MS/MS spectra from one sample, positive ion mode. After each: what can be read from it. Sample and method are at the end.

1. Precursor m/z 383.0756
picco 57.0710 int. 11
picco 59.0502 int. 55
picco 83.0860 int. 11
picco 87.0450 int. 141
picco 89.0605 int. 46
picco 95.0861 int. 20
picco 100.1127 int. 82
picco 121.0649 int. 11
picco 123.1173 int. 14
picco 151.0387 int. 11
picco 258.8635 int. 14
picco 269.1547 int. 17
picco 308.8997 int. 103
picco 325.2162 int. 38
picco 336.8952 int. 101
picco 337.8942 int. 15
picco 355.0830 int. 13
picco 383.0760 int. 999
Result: Best ion formula, uncertain: C20H15O8+. This scan alone may not settle the call. tR 14.3 min.

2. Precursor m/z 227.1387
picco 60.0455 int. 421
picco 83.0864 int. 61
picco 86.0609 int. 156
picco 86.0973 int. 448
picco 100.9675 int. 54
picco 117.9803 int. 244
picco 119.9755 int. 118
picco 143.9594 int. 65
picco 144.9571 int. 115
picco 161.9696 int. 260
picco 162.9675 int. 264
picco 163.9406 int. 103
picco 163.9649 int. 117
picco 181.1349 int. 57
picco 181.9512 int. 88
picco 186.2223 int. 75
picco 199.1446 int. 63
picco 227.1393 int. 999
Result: C11H19N2O3+; most likely C11H18N2O3 as [M+H]+. No structure assigned. tR 14.3 min.

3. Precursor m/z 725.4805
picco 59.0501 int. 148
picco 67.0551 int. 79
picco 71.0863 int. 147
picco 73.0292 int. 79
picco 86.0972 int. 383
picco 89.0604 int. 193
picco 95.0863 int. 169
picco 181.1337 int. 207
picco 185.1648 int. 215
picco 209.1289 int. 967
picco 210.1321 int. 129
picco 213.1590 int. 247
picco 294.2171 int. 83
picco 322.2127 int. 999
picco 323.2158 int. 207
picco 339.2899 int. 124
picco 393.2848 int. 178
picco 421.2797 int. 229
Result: Low-mass fragments fit 95.0863 C7H11+, 89.0604 C4H9O2+, 86.0972 C5H12N+, 73.0292 C3H5O2+, 71.0863 C5H11+, 67.0551 C5H7+, 59.0501 C3H7O+. Commonly read as 89.0604 (polyethylene glycol unit), 86.0972 (leucine or isoleucine immonium), though other structures fit. No formula scored well. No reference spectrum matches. tR 14.3 min.

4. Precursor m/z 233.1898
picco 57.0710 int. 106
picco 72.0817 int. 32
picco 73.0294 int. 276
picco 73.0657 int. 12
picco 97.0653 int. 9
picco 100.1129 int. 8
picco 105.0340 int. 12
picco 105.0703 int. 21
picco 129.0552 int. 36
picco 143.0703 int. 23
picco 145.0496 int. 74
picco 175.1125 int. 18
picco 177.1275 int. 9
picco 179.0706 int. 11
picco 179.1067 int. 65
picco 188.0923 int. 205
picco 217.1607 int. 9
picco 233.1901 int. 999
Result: Best ion formula, uncertain: C16H25O+. The call may need more than this one scan. tR 14.4 min.

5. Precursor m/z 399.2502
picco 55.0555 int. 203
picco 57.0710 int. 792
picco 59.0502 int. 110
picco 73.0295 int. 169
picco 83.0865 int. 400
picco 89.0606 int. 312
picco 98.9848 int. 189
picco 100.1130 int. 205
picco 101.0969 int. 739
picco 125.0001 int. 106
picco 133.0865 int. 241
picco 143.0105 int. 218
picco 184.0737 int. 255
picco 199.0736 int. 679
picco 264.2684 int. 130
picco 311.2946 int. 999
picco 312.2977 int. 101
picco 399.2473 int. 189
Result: Best ion formula, uncertain: C18H40O7P+. tR 14.4 min.
Annotated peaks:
57.0710 = C4H9+
59.0502 = C3H7O+
73.0295 = C3H5O2+
83.0865 = C6H11+
89.0606 = C4H9O2+
98.9848 = H4O4P+
101.0969 = C6H13O+
125.0001 = C2H6O4P+
133.0865 = C6H13O3+
143.0105 = C2H8O5P+
184.0737 = C9H12O4+•
199.0736 = C6H16O5P+
399.2473 = C18H40O7P+ (precursor)

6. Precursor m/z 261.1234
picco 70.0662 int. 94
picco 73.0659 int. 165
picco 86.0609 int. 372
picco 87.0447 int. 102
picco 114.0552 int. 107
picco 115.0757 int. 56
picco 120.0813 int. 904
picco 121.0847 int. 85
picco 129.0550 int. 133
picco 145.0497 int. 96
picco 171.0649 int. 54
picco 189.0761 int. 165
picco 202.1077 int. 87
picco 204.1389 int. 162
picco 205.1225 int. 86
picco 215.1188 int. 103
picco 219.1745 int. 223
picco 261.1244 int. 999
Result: Best ion formula, uncertain: C14H17N2O3+. Likely class: Carboxylic acids and derivatives. tR 14.4 min.
Annotated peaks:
70.0662 = C4H8N+
73.0659 = C4H9O+
86.0609 = C4H8NO+
87.0447 = C4H7O2+
114.0552 = C5H8NO2+
115.0757 = C6H11O2+
120.0813 = C8H10N+
129.0550 = C6H9O3+
205.1225 = C13H17O2+
215.1188 = C13H15N2O+
261.1244 = C14H17N2O3+ (precursor)

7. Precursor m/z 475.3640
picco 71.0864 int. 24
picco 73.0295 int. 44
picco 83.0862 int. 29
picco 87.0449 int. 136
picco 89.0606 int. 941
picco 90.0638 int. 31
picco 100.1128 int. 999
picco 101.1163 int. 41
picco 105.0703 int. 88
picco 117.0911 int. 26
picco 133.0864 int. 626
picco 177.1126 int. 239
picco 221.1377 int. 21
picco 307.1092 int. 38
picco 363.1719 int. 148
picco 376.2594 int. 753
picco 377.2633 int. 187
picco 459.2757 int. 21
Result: Low-mass fragments fit 133.0864 C6H13O3+, 105.0703 C8H9+, 100.1128 C6H14N+, 89.0606 C4H9O2+, 87.0449 C4H7O2+. Commonly read as 133.0864 (polyethylene glycol unit), 89.0606 (polyethylene glycol unit), though other structures fit. No formula scored well. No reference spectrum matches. tR 14.4 min.

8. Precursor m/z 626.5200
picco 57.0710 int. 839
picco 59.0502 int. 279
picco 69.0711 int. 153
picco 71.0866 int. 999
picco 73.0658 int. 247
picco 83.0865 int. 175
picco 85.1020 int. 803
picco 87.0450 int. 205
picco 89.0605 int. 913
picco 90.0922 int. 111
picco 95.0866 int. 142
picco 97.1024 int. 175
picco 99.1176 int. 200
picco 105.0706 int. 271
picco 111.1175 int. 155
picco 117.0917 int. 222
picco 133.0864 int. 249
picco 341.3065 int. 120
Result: C33H72NO9+; most likely C33H68O9 as [M+NH4]+. No structure assigned. Likely class: Organooxygen compounds. tR 14.4 min.
Annotated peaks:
57.0710 = C4H9+
59.0502 = C3H7O+
69.0711 = C5H9+
71.0866 = C5H11+
73.0658 = C4H9O+
83.0865 = C6H11+
85.1020 = C6H13+
87.0450 = C4H7O2+
95.0866 = C7H11+
97.1024 = C7H13+
99.1176 = C7H15+
105.0706 = C8H9+
111.1175 = C8H15+
117.0917 = C6H13O2+
341.3065 = C21H41O3+
Ranked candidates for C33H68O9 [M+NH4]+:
CCCCCCCCCCCCCCCCCOCCOCCOCCOCCOCCOCCOCCOCCO, p=18%
CCCCCCCCCCCCCCCOCC(C)OCC(C)OCCOCCOCCOCCOCCOCCO, p=9%
CCCCCCCCCCCCOCC(C)OCC(C)OCC(C)OCC(C)OCC(C)OCCOCCOCCO, p=6%
not listed, p=67%

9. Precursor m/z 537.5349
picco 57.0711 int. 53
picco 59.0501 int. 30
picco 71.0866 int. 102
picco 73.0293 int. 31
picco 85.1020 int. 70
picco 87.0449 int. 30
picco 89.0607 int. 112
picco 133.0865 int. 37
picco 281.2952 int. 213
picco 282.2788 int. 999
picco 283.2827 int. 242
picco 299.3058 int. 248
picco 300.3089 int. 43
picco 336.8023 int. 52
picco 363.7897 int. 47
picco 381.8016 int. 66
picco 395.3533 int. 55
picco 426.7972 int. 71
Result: Tentatively N-[2-(hexadecanoylamino)ethyl]hexadecanamide, CCCCCCCCCCCCCCCC(=O)NCCNC(=O)CCCCCCCCCCCCCCC or a related isomer (C34H68N2O2, [M+H]+). Likely class: Fatty Acyls. tR 14.5 min.
Annotated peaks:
57.0711 = C4H9+
71.0866 = C5H11+
85.1020 = C6H13+
281.2952 = C18H37N2+
282.2788 = C18H36NO+
299.3058 = C18H39N2O+
Ranked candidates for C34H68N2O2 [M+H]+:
N-[2-(hexadecanoylamino)ethyl]hexadecanamide, CCCCCCCCCCCCCCCC(=O)NCCNC(=O)CCCCCCCCCCCCCCC, p=63%
not listed, p=37%

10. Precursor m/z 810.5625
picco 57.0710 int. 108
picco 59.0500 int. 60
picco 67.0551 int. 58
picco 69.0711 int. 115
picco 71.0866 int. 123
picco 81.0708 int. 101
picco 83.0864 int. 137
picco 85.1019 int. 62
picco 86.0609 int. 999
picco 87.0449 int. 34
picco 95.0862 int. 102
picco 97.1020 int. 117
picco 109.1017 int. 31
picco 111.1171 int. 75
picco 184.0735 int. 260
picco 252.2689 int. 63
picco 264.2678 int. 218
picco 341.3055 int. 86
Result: Low-mass fragments fit 111.1171 C8H15+, 97.1020 C7H13+, 95.0862 C7H11+, 86.0609 C4H8NO+, 85.1019 C6H13+, 83.0864 C6H11+, 81.0708 C6H9+, 71.0866 C5H11+, 67.0551 C5H7+, 59.0500 C3H7O+. No formula scored well. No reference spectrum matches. tR 14.5 min.

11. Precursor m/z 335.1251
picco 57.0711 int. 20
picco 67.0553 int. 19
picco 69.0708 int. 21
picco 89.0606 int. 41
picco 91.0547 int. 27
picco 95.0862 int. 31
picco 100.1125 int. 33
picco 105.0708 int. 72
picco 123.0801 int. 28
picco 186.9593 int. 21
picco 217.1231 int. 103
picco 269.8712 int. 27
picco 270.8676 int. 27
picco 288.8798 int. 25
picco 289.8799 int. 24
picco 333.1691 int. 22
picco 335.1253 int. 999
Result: Best ion formula, uncertain: C19H20NaO4+. tR 14.5 min.
Annotated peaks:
57.0711 = C4H9+
67.0553 = C5H7+
69.0708 = C5H9+
91.0547 = C7H7+
95.0862 = C7H11+
105.0708 = C8H9+
123.0801 = C8H11O+
217.1231 = C14H17O2+
335.1253 = C19H20NaO4+ (precursor)
Ranked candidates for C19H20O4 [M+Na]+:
ethyl 5-oxo-5-(4-phenoxyphenyl)pentanoate, CCOC(=O)CCCC(=O)c1ccc(Oc2ccccc2)cc1, p=5%
ethyl 5-oxo-5-(3-phenoxyphenyl)pentanoate, CCOC(=O)CCCC(=O)c1cccc(Oc2ccccc2)c1, p=5%
not listed, p=90%

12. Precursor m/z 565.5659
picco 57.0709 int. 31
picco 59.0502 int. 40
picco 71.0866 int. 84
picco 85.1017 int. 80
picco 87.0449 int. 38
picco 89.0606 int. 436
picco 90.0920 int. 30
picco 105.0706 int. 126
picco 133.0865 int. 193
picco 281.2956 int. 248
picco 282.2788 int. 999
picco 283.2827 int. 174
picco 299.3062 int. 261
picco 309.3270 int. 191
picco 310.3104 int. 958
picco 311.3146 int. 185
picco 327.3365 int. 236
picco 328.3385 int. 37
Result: [M+H]+ of C36H72N2O2; probably N-[2-(hexadecanoylamino)ethyl]octadecanamide, CCCCCCCCCCCCCCCCCC(=O)NCCNC(=O)CCCCCCCCCCCCCCC or a near isomer. tR 14.5 min.
Annotated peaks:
59.0502 = C3H7O+
71.0866 = C5H11+
85.1017 = C6H13+
105.0706 = C8H9+
281.2956 = C18H37N2+
282.2788 = C18H36NO+
299.3062 = C18H39N2O+
309.3270 = C20H41N2+
310.3104 = C20H40NO+
327.3365 = C20H43N2O+
Ranked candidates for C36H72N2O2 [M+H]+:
N-[2-(hexadecanoylamino)ethyl]octadecanamide, CCCCCCCCCCCCCCCCCC(=O)NCCNC(=O)CCCCCCCCCCCCCCC, p=71%
not listed, p=29%

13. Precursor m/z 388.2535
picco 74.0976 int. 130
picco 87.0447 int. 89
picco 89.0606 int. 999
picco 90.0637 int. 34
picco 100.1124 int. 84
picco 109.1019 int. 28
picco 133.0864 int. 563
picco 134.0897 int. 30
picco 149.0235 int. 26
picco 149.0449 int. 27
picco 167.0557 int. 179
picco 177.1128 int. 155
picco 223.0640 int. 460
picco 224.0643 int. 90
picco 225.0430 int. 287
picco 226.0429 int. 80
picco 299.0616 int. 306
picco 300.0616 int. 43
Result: Tentatively Octaethylene glycol, OCCOCCOCCOCCOCCOCCOCCOCCO (C16H34O9, [M+NH4]+). tR 14.5 min.
Annotated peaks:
87.0447 = C4H7O2+
89.0606 = C4H9O2+
133.0864 = C6H13O3+
167.0557 = C5H11O6+
177.1128 = C8H17O4+
Ranked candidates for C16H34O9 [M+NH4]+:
Octaethylene glycol, OCCOCCOCCOCCOCCOCCOCCOCCO, p=59%
not listed, p=41%

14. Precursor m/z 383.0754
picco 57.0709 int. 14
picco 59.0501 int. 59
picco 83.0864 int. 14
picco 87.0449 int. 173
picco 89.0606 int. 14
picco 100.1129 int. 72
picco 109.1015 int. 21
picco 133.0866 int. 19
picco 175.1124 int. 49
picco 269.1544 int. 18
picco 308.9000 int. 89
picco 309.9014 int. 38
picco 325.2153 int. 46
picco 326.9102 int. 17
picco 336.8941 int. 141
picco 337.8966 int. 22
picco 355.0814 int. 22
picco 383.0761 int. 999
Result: Precursor loses CO to 355.0814. Low-mass fragments fit 133.0866 C6H13O3+, 109.1015 C8H13+, 100.1129 C6H14N+, 89.0606 C4H9O2+, 87.0449 C4H7O2+, 83.0864 C6H11+, 59.0501 C3H7O+, 57.0709 C4H9+. No formula scored well. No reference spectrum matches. tR 14.5 min.

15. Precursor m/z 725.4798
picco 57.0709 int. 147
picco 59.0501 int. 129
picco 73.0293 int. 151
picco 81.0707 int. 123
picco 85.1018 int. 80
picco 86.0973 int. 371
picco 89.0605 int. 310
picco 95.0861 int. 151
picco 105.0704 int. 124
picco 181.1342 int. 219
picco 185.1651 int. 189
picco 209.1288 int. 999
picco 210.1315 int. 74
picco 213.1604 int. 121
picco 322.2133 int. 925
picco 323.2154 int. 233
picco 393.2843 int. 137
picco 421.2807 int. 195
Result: Low-mass fragments fit 105.0704 C8H9+, 95.0861 C7H11+, 89.0605 C4H9O2+, 86.0973 C5H12N+, 85.1018 C6H13+, 81.0707 C6H9+, 73.0293 C3H5O2+, 59.0501 C3H7O+, 57.0709 C4H9+. Commonly read as 89.0605 (polyethylene glycol unit), 86.0973 (leucine or isoleucine immonium), though other structures fit. No formula scored well. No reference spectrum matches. tR 14.5 min.

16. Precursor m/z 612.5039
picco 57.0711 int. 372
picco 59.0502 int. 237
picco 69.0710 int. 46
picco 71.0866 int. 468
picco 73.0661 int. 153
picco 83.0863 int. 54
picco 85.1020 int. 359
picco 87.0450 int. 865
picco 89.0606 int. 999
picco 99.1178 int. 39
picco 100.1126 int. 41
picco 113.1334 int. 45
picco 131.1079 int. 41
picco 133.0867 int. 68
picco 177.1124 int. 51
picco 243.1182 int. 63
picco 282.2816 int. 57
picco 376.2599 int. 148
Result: Tentatively CCCCCCCCCCCCCCCCOCCOCCOCCOCCOCCOCCOCCOCCO or a related isomer (C32H66O9, [M+NH4]+). Likely class: Organooxygen compounds. tR 14.5 min.
Annotated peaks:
57.0711 = C4H9+
59.0502 = C3H7O+
69.0710 = C5H9+
71.0866 = C5H11+
83.0863 = C6H11+
85.1020 = C6H13+
87.0450 = C4H7O2+
113.1334 = C8H17+
131.1079 = C7H15O2+
282.2816 = C18H36NO+
Ranked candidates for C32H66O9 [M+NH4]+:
CCCCCCCCCCCCCCCCOCCOCCOCCOCCOCCOCCOCCOCCO, p=24%
CCCCCCCCCCCCCCOCC(C)OCC(C)OCCOCCOCCOCCOCCOCCO, p=8%
CCCCCCCCCCCCCCCOCC(C)OCCOCCOCCOCCOCCOCCOCCO, p=3%
not listed, p=65%

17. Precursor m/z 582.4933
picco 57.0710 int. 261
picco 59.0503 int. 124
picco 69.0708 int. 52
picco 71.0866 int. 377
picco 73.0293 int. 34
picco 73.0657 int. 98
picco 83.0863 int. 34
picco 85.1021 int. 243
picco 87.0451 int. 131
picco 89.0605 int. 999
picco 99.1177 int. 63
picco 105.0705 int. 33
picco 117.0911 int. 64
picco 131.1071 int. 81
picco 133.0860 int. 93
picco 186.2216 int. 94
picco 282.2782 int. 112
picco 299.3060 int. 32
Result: C31H68NO8+; most likely C31H64O8 as [M+NH4]+. No structure assigned. Likely class: Organooxygen compounds. tR 14.5 min.
Annotated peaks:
57.0710 = C4H9+
59.0503 = C3H7O+
69.0708 = C5H9+
71.0866 = C5H11+
73.0657 = C4H9O+
85.1021 = C6H13+
87.0451 = C4H7O2+
99.1177 = C7H15+
117.0911 = C6H13O2+
131.1071 = C7H15O2+
186.2216 = C12H28N+
Ranked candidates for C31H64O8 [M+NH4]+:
CCCCCCCCCCCCOCC(C)OCC(C)OCC(C)OCC(C)OCC(C)OCCOCCO, p=9%
CCCCCCCCCCCCCOCC(C)OCC(C)OCC(C)OCC(C)OCCOCCOCCO, p=4%
not listed, p=87%

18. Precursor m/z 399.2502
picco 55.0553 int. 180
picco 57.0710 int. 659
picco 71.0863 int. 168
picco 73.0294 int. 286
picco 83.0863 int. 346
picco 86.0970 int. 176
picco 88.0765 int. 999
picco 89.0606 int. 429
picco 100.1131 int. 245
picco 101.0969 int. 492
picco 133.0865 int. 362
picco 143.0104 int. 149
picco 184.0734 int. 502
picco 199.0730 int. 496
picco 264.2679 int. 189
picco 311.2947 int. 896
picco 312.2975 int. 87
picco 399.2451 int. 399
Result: Low-mass fragments fit 133.0865 C6H13O3+, 101.0969 C6H13O+, 100.1131 C6H14N+, 89.0606 C4H9O2+, 88.0765 C4H10NO+, 86.0970 C5H12N+, 83.0863 C6H11+, 73.0294 C3H5O2+, 71.0863 C5H11+, 55.0553 C4H7+. Commonly read as 133.0865 (polyethylene glycol unit), 89.0606 (polyethylene glycol unit), though other structures fit. No formula scored well. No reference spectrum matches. tR 14.5 min.

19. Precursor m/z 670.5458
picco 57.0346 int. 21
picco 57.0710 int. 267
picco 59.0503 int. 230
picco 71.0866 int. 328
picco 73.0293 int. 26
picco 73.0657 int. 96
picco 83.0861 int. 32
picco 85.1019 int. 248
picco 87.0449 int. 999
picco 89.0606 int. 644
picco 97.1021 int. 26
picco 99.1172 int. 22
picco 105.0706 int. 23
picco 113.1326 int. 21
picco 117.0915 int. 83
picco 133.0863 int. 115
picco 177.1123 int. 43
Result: C35H76NO10+; most likely C35H72O10 as [M+NH4]+. No structure assigned. Likely class: Organooxygen compounds. tR 14.6 min.
Annotated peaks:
57.0710 = C4H9+
59.0503 = C3H7O+
71.0866 = C5H11+
73.0657 = C4H9O+
85.1019 = C6H13+
87.0449 = C4H7O2+
117.0915 = C6H13O2+
Ranked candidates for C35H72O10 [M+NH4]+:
CCCCCCCCCCCCOCC(C)OCC(C)OCC(C)OCC(C)OCC(C)OCCOCCOCCOCCO, p=7%
CCCCCCCCCCCCOCCOCCOCCOCCOCCOCCOCCOCCOCCOCCCCC, p=7%
CCCCCCCCCCCCOCCOCCOCCOCCOC(C)COC(C)COC(C)COC(C)COC(C)CO, p=5%
CCCCCCCCCCCCOCCOCCOCCOCCOCCOCCOCCOCCOCCOCC(C)CC, p=5%
not listed, p=76%

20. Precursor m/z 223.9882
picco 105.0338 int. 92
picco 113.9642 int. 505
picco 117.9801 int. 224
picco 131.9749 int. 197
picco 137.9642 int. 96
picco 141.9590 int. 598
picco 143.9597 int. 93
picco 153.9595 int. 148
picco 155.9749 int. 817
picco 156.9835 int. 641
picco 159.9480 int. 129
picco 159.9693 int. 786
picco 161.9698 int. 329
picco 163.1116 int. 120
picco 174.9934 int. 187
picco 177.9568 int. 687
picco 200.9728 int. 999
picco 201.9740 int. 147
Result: Reads as inorganic or metal-containing ion. tR 14.6 min.

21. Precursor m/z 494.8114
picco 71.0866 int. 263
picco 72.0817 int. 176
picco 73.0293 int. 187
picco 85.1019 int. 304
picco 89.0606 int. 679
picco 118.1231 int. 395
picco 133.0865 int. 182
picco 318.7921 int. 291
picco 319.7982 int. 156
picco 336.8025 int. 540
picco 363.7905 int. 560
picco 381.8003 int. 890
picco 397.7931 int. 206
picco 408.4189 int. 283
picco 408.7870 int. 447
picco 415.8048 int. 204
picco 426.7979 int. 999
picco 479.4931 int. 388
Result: Reads as inorganic or metal-containing ion. tR 14.6 min.

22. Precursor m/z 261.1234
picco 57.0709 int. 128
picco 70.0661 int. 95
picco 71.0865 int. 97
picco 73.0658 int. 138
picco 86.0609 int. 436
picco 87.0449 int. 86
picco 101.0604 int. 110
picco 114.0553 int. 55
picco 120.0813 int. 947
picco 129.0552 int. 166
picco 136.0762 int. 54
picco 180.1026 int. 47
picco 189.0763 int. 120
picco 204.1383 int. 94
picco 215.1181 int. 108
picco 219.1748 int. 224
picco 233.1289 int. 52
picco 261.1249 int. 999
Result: Best ion formula, uncertain: C14H17N2O3+. Likely class: Carboxylic acids and derivatives. tR 14.6 min.
Annotated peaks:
57.0709 = C4H9+
70.0661 = C4H8N+
71.0865 = C5H11+
73.0658 = C4H9O+
86.0609 = C4H8NO+
87.0449 = C4H7O2+
101.0604 = C5H9O2+
114.0553 = C5H8NO2+
120.0813 = C8H10N+
129.0552 = C6H9O3+
136.0762 = C8H10NO+
180.1026 = C10H14NO2+
215.1181 = C13H15N2O+
233.1289 = C13H17N2O2+
261.1249 = C14H17N2O3+ (precursor)

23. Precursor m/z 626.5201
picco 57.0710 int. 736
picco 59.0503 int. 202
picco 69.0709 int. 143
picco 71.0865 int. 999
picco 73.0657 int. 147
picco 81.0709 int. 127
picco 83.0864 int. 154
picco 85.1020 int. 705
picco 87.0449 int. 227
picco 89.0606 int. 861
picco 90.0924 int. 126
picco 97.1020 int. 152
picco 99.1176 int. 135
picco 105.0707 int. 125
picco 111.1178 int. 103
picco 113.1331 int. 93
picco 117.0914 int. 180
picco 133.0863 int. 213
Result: C33H72NO9+; most likely C33H68O9 as [M+NH4]+. No structure assigned. Likely class: Organooxygen compounds. tR 14.6 min.
Annotated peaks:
57.0710 = C4H9+
59.0503 = C3H7O+
69.0709 = C5H9+
71.0865 = C5H11+
73.0657 = C4H9O+
81.0709 = C6H9+
83.0864 = C6H11+
85.1020 = C6H13+
87.0449 = C4H7O2+
97.1020 = C7H13+
99.1176 = C7H15+
105.0707 = C8H9+
111.1178 = C8H15+
113.1331 = C8H17+
117.0914 = C6H13O2+
Ranked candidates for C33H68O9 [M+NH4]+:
CCCCCCCCCCCCCCCCCOCCOCCOCCOCCOCCOCCOCCOCCO, p=18%
CCCCCCCCCCCCCCCOCC(C)OCC(C)OCCOCCOCCOCCOCCOCCO, p=9%
CCCCCCCCCCCCOCC(C)OCC(C)OCC(C)OCC(C)OCC(C)OCCOCCOCCO, p=6%
not listed, p=67%

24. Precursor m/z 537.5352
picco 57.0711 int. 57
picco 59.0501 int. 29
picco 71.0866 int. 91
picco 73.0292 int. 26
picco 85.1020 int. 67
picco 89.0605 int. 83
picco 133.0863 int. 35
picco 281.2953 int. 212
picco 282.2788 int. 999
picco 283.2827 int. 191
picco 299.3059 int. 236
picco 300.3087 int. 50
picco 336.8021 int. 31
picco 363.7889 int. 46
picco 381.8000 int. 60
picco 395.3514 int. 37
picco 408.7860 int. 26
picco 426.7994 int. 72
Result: Tentatively N-[2-(hexadecanoylamino)ethyl]hexadecanamide, CCCCCCCCCCCCCCCC(=O)NCCNC(=O)CCCCCCCCCCCCCCC or a related isomer (C34H68N2O2, [M+H]+). Likely class: Fatty Acyls. tR 14.6 min.
Annotated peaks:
57.0711 = C4H9+
71.0866 = C5H11+
85.1020 = C6H13+
281.2953 = C18H37N2+
282.2788 = C18H36NO+
299.3059 = C18H39N2O+
Ranked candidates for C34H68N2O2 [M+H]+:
N-[2-(hexadecanoylamino)ethyl]hexadecanamide, CCCCCCCCCCCCCCCC(=O)NCCNC(=O)CCCCCCCCCCCCCCC, p=64%
not listed, p=36%

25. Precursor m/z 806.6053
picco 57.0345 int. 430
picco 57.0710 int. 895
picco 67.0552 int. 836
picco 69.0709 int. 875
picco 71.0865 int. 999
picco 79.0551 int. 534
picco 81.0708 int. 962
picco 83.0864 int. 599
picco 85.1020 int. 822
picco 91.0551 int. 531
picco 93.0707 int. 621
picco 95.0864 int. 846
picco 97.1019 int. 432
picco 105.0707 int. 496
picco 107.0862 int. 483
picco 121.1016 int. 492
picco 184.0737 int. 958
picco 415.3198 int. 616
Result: Best ion formula, uncertain: C47H85NO7P+. tR 14.6 min.
Annotated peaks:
57.0345 = C3H5O+
57.0710 = C4H9+
67.0552 = C5H7+
69.0709 = C5H9+
71.0865 = C5H11+
79.0551 = C6H7+
81.0708 = C6H9+
83.0864 = C6H11+
85.1020 = C6H13+
91.0551 = C7H7+
93.0707 = C7H9+
95.0864 = C7H11+
97.1019 = C7H13+
105.0707 = C8H9+
107.0862 = C8H11+
121.1016 = C9H13+
184.0737 = C5H15NO4P+

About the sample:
Instrument: Q Exactive
Run type: blank
Project: Fusarium
Repository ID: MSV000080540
